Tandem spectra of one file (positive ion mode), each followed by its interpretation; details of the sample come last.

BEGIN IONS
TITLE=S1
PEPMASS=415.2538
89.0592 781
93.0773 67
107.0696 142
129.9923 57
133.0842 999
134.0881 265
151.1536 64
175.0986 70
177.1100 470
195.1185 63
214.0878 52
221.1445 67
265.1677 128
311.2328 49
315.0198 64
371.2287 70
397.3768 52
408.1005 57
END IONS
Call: Ion formula C18H39O10+; adduct and structure open. This scan alone may not settle the call. Some main peaks are unassigned, so the spectrum may be mixed. It comes off at 40 s.

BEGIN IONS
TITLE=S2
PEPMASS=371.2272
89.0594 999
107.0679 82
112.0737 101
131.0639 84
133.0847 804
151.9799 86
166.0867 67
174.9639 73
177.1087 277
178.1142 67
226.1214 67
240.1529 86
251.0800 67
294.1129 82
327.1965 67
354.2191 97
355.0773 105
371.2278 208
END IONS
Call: Ion formula probably C16H35O9+. It comes off at 41 s.
Annotated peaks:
89.0594 = C4H9O2+
133.0847 = C6H13O3+
371.2278 = C16H35O9+ (precursor)

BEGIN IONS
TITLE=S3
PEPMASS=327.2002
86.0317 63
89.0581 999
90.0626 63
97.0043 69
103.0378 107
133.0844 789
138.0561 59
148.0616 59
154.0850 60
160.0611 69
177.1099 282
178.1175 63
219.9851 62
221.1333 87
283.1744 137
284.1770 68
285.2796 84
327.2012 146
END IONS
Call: Ion formula probably C14H31O8+. Some main peaks are unassigned, so the spectrum may be mixed. It comes off at 42 s.

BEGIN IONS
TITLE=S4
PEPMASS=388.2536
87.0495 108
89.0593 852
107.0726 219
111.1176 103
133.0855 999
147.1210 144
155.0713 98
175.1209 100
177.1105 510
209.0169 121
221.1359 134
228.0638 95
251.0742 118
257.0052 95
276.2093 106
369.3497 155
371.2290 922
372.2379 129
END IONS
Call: Ion formula probably C16H38NO9+. It comes off at 42 s.
Annotated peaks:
89.0593 = C4H9O2+
133.0855 = C6H13O3+
177.1105 = C8H17O4+

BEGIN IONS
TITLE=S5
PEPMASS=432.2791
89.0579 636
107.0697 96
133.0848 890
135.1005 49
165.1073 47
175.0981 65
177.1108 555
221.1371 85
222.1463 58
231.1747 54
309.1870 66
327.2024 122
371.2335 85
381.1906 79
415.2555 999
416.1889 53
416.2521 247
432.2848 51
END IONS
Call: Ion formula probably C18H42NO10+. This scan alone may not settle the call. It comes off at 43 s.

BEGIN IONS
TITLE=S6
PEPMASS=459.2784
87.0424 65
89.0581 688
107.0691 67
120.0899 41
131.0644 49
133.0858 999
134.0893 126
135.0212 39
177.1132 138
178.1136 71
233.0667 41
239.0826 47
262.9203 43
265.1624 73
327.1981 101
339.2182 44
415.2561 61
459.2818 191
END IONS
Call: Likely decaethylene glycol, OCCOCCOCCOCCOCCOCCOCCOCCOCCOCCO (C20H42O11, [M+H]+). Class: Organooxygen compounds. It comes off at 46 s.
Candidates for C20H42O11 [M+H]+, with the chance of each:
decaethylene glycol, OCCOCCOCCOCCOCCOCCOCCOCCOCCOCCO (82%)
not listed (18%)
Annotated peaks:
107.0691 = C4H11O3+
133.0858 = C6H13O3+
265.1624 = C12H25O6+ (loss of C8H18O5)
327.1981 = C14H31O8+ (loss of C6H12O3)
459.2818 = C20H43O11+ (precursor)

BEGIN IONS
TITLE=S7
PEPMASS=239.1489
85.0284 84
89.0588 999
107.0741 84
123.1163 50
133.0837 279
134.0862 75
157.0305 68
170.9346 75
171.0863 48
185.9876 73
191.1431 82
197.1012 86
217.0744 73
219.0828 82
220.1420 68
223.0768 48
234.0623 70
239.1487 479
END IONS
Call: Tentatively pentaethylene glycol, OCCOCCOCCOCCOCCO (C10H22O6, [M+H]+). It comes off at 49 s.
Candidates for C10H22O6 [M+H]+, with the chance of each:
pentaethylene glycol, OCCOCCOCCOCCOCCO (68%)
2-[2-[1-[2-(2-hydroxyethoxy)ethoxy]ethoxy]ethoxy]ethanol, CC(OCCOCCO)OCCOCCO (11%)
4-[2-[2-(2-hydroxyethoxy)ethoxy]ethoxy]butane-1,3-diol, OCCOCCOCCOCC(O)CCO (3%)
not listed (18%)
Annotated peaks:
85.0284 = C4H5O2+ (loss of C6H18O4)
89.0588 = C4H9O2+ (loss of C6H14O4)
123.1163 = C9H15+ (loss of CH8O6)
197.1012 = C7H17O6+ (loss of C3H6)
239.1487 = C10H23O6+ (precursor)

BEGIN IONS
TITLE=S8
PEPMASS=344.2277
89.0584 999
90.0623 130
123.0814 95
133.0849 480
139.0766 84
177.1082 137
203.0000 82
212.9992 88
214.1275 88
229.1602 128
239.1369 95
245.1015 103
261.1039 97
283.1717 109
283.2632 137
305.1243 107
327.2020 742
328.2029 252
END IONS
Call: [M+NH4]+ of C14H30O8: heptaethylene glycol, OCCOCCOCCOCCOCCOCCOCCO. It comes off at 49 s.

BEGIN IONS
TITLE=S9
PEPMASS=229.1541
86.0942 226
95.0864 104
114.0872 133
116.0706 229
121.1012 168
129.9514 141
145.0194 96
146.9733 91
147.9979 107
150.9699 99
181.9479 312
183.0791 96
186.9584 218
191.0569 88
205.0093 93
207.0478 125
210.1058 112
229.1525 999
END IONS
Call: Ion formula probably C11H21N2O3+. This spectrum alone may not be enough to confirm it. It comes off at 55 s.

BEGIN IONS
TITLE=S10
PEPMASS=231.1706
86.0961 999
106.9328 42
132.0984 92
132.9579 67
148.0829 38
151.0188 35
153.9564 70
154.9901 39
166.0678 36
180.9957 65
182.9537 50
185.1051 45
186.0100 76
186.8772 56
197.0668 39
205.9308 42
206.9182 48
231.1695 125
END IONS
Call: Ion formula probably C11H23N2O3+. Class: Carboxylic acids and derivatives. It comes off at 57 s.
Candidates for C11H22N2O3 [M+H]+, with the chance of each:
Leucylvaline, CC(C)CC(N)C(=O)NC(C(=O)O)C(C)C (12%)
not listed (88%)
Annotated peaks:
86.0961 = C5H12N+ (loss of C6H11NO3)
231.1695 = C11H23N2O3+ (precursor)

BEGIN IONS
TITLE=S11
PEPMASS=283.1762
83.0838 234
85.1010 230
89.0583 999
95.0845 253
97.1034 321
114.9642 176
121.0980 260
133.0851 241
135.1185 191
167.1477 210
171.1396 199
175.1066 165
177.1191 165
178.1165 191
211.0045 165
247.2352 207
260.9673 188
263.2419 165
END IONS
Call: Ion formula C12H27O7+; adduct and structure open. This scan alone may not settle the call. Some main peaks are unassigned, so the spectrum may be mixed. It comes off at 61 s.

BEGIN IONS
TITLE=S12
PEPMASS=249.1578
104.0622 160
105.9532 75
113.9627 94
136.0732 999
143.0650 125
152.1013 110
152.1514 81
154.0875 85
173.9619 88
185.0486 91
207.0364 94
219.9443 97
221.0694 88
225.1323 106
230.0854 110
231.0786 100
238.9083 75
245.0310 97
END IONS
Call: Ion formula probably C12H22N2NaO2+. This ion alone may not settle the call. It comes off at 61 s.
Annotated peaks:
104.0622 = C8H8+•
136.0732 = C6H11NNaO+ (loss of C6H11NO)

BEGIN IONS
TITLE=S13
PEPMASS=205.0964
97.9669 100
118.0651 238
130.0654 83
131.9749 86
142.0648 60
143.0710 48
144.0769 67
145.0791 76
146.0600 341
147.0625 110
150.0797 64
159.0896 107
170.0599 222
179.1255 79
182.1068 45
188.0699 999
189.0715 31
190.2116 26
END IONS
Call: Likely formula C11H12N2O2 ([M+H]+, ion C11H13N2O2+). This scan alone may not settle the call. It comes off at 71 s.
Candidates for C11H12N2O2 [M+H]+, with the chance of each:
2-(1H-indol-3-ylmethylamino)acetic acid, O=C(O)CNCc1c[nH]c2ccccc12 (15%)
Tryptophan, NC(Cc1c[nH]c2ccccc12)C(=O)O (9%)
not listed (76%)
Annotated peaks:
118.0651 = C8H8N+ (loss of C3H5NO2)
130.0654 = C9H8N+ (loss of C2H5NO2)
142.0648 = C10H8N+ (loss of CH5NO2)
146.0600 = C9H8NO+ (loss of C2H5NO)
170.0599 = C11H8NO+ (loss of H2O + NH3)
188.0699 = C11H10NO2+ (loss of NH3)

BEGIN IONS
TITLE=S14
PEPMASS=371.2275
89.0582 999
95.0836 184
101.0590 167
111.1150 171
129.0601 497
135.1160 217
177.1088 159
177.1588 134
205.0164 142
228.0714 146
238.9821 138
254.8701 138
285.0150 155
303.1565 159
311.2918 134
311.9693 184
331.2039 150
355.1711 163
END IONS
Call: Ion formula C16H35O9+; adduct and structure open. This scan alone may not settle the call. Some main peaks are unassigned, so the spectrum may be mixed. It comes off at 75 s.

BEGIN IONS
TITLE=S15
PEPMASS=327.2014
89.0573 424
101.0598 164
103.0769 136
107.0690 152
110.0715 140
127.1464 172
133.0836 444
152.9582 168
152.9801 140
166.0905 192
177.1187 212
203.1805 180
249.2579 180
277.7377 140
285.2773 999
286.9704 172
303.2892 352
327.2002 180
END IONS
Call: Ion formula probably C14H31O8+. Some main peaks are unassigned, so the spectrum may be mixed. It comes off at 77 s.

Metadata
Organism or sample type: Homo sapiens
MS platform: maXis
Method: maXis QTOF LC-MS
Project: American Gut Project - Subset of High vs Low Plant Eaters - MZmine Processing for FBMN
Tags: Metabolomics, Feature Based Molecular Networking
MassIVE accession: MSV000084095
